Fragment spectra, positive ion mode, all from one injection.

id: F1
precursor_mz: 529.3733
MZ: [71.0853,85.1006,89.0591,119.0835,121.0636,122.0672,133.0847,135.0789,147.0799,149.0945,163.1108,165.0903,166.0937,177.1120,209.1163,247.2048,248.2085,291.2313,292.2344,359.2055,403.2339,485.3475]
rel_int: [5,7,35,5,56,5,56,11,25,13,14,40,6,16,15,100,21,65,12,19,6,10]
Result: Tentatively CCCCCCCCCc1ccc(OCCOCCOCCOCCOCCOCCOCCO)cc1 or a related isomer (C29H52O8, [M+H]+). Confidence 0.50. RT = 7.7 min.
Ranked candidates for C29H52O8 [M+H]+: CCCCCCCCCc1ccc(OCCOCCOCCOCCOCCOCCOCCO)cc1, p=0.38; CCCCCCC(C)(C)c1ccc(OCCOCCOCCOCCOCCOCCOCCO)cc1, p=0.07; CCCCCCCCCc1ccccc1OCCOCCOCCOCCOCCOCCOCCO, p=0.05; other, p=0.50
Peak formulas, by exact mass: 485.3475 C27H49O7+ loss of C2H4O; 403.2339 C20H35O8+; 359.2055 C18H31O7+; 291.2313 C19H31O2+; 247.2048 C17H27O+; 209.1163 C12H17O3+; 165.0903 C10H13O2+; 163.1108 C11H15O+; 147.0799 C10H11O+; 85.1006 C6H13+; 71.0853 C5H11+

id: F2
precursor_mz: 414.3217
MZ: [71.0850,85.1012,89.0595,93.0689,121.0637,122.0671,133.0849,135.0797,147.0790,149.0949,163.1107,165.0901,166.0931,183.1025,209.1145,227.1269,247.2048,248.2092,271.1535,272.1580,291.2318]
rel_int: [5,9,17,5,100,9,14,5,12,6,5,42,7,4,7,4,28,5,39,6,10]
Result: Likely formula C23H40O5 ([M+NH4]+, ion C23H44NO5+). Confidence 0.96. RT = 7.7 min.
Ranked candidates for C23H40O5 [M+NH4]+: CCCCCCC(C)(C)c1ccc(OCCOCCOCCOCCO)cc1, p=0.30; other, p=0.70
Peak formulas, by exact mass: 271.1535 C14H23O5+; 227.1269 C12H19O4+; 183.1025 C10H15O3+; 165.0901 C10H13O2+; 163.1107 C11H15O+; 135.0797 C9H11O+; 121.0637 C8H9O+; 93.0689 C7H9+; 85.1012 C6H13+; 71.0850 C5H11+

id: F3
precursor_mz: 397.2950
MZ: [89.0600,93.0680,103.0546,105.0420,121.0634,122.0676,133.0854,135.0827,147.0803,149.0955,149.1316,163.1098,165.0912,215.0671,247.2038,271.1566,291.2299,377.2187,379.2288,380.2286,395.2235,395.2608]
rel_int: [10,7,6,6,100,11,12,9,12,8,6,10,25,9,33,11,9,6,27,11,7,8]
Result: Composition C23H41O5+; not identified further. A better scan would help confirm this. RT = 7.7 min

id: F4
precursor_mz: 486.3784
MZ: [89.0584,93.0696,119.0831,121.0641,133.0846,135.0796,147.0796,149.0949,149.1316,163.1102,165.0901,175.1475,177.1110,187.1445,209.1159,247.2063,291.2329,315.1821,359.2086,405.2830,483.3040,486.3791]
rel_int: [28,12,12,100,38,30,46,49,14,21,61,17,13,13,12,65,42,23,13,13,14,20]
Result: Fragments with one fitting formula: 149.1316 C11H17+, 93.0696 C7H9+. RT = 7.7 min

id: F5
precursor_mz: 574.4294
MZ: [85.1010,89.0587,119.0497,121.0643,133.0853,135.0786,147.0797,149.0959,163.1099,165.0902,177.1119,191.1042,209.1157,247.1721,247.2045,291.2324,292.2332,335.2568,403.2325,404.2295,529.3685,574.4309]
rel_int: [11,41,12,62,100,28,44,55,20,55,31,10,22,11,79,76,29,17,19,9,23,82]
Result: Tentative composition C31H60NO8+. Confidence 0.56. RT = 7.7 min.
Peak formulas, by exact mass: 574.4309 C31H60NO8+ (precursor); 404.2295 C19H34NO8+; 403.2325 C20H35O8+; 291.2324 C19H31O2+; 247.2045 C17H27O+; 209.1157 C12H17O3+; 165.0902 C10H13O2+; 149.0959 C10H13O+; 147.0797 C10H11O+; 121.0643 C8H9O+; 119.0497 C8H7O+; 85.1010 C6H13+

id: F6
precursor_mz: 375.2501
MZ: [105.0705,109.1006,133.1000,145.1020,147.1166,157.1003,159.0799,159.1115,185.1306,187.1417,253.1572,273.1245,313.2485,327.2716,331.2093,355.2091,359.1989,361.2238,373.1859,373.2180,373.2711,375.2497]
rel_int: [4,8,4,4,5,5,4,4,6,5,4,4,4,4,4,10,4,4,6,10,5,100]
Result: Composition C21H36NaO4+; not identified further. This ion alone may not settle the call. RT = 7.8 min

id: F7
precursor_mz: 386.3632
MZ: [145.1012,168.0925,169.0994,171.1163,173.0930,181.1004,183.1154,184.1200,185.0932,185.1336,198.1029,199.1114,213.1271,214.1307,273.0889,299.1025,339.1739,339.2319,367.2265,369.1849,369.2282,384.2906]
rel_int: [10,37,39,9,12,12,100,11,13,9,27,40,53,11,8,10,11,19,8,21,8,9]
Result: Tentative composition C23H48NO3+. RT = 7.8 min

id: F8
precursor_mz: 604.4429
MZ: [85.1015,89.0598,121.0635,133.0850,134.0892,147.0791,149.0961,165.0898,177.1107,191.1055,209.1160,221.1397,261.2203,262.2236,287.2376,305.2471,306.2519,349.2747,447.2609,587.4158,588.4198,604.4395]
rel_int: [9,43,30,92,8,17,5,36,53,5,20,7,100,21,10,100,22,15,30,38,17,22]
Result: Likely formula C32H58O9 ([M+NH4]+, ion C32H62NO9+). Confidence 0.90. RT = 7.9 min.
Ranked candidates for C32H58O9 [M+NH4]+: CCCCCCCCCCc1ccc(OCCOCCOCCOCCOCCOCCOCCOCCO)cc1 (in silico), p=0.07; CCCCCCCC(C)(C)c1ccc(OCCOCCOCCOCCOCCOCCOCCOCCO)cc1 (in silico), p=0.04; other, p=0.89
Peak formulas, by exact mass: 604.4395 C32H62NO9+ (precursor); 587.4158 C32H59O9+ loss of NH3; 447.2609 C22H39O9+; 305.2471 C20H33O2+; 287.2376 C20H31O+; 261.2203 C18H29O+; 209.1160 C12H17O3+; 191.1055 C12H15O2+; 165.0898 C10H13O2+; 149.0961 C10H13O+; 85.1015 C6H13+

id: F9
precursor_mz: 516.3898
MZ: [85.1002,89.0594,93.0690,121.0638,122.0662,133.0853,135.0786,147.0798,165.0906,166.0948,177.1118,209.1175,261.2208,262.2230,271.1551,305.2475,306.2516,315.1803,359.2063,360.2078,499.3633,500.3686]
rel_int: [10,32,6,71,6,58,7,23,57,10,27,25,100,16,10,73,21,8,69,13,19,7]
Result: Tentatively CCCCCCCCCCc1ccc(OCCOCCOCCOCCOCCOCCO)cc1 or a related isomer (C28H50O7, [M+NH4]+). Confidence 0.52. RT = 7.9 min.
Ranked candidates for C28H50O7 [M+NH4]+: CCCCCCCCCCc1ccc(OCCOCCOCCOCCOCCOCCO)cc1, p=0.30; CCCCCCCC(C)(C)c1ccc(OCCOCCOCCOCCOCCOCCO)cc1 (in silico), p=0.03; other, p=0.67
Peak formulas, by exact mass: 499.3633 C28H51O7+ loss of NH3; 359.2063 C18H31O7+; 315.1803 C16H27O6+; 271.1551 C14H23O5+; 261.2208 C18H29O+; 209.1175 C12H17O3+; 165.0906 C10H13O2+; 147.0798 C10H11O+; 121.0638 C8H9O+; 93.0690 C7H9+; 85.1002 C6H13+

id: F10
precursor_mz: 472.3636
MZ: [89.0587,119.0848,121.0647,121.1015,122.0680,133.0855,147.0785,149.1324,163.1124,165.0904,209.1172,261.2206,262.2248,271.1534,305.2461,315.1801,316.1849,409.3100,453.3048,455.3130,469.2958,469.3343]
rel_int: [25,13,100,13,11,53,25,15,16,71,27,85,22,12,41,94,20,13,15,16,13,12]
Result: Tentative composition C26H50NO6+. The call may need more than this one scan. Confidence 0.60. RT = 7.9 min.
Peak formulas, by exact mass: 315.1801 C16H27O6+; 271.1534 C14H23O5+; 209.1172 C12H17O3+; 165.0904 C10H13O2+; 163.1124 C11H15O+; 149.1324 C11H17+; 121.1015 C9H13+; 121.0647 C8H9O+; 119.0848 C9H11+

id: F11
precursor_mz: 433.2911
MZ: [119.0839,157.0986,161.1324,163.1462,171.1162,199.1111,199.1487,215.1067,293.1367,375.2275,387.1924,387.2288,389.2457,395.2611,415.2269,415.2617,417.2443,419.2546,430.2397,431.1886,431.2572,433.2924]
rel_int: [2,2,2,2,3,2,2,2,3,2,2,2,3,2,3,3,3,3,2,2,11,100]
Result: Fragments with one fitting formula: 171.1162 C13H15+, 161.1324 C12H17+. RT = 7.9 min

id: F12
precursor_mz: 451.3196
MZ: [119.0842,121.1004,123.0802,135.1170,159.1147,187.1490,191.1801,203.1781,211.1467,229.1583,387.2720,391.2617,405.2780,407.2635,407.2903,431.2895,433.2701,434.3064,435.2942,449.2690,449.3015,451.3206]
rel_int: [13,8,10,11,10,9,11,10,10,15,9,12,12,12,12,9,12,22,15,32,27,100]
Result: Tentative composition C30H43O3+. This ion alone may not settle the call. RT = 8.0 min

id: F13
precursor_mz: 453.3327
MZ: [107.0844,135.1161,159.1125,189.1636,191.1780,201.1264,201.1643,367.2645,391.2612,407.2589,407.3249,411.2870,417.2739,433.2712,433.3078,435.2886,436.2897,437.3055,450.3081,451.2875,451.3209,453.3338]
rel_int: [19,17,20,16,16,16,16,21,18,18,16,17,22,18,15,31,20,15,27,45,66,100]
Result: Mass differences fit C3H6 to 411.2870, CH2O2 to 407.3249. Fragments with one fitting formula: 135.1161 C10H15+. RT = 8.1 min

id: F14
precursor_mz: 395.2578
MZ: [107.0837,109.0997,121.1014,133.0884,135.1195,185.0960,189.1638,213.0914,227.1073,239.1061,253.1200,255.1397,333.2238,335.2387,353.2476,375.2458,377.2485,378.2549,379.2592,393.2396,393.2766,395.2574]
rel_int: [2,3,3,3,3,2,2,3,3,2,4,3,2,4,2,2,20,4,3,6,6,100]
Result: Tentative composition C26H35O3+. Confidence 0.63. RT = 8.1 min.
Peak formulas, by exact mass: 395.2574 C26H35O3+ (precursor); 377.2485 C26H33O2+ loss of H2O; 353.2476 C24H33O2+ loss of C2H2O; 335.2387 C24H31O+ loss of C2H4O2; 239.1061 C16H15O2+; 227.1073 C15H15O2+; 213.0914 C14H13O2+; 189.1638 C14H21+; 185.0960 C13H13O+; 121.1014 C9H13+

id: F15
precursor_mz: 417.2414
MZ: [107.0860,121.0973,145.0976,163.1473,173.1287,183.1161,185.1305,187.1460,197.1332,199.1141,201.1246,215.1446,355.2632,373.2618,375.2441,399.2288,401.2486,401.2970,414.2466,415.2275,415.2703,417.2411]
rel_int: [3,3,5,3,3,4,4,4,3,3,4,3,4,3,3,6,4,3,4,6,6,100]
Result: Tentative composition C26H34NaO3+. This ion alone may not settle the call. RT = 8.2 min

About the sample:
Source given for the study: food metagenome
MS platform: maXis
Study design: Untargeted metabolomics of diverse complex food samples, including condiments, sauces, spices and sweeteners, extracted with ethanol. The study is a survey of food chemistry with no designed group comparison.
Preparation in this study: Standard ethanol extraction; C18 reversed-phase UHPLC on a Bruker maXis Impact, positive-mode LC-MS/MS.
Run details: method: C18 RP-UHPLC, positive mode, maXis Impact; extract: ethanol; material: black soil amendment
Data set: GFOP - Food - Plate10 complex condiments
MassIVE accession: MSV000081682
